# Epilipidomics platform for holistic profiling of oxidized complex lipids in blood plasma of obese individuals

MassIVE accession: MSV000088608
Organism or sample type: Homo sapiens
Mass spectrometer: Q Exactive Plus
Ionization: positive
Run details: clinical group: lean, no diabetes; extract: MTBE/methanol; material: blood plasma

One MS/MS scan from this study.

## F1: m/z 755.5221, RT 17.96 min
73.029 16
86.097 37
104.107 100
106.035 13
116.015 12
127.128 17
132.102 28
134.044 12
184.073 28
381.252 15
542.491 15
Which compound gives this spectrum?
Low-mass fragments fit 104.107 C5H14NO+, 86.097 C5H12N+, 73.029 C3H5O2+. Possible markers: 104.107 (choline).
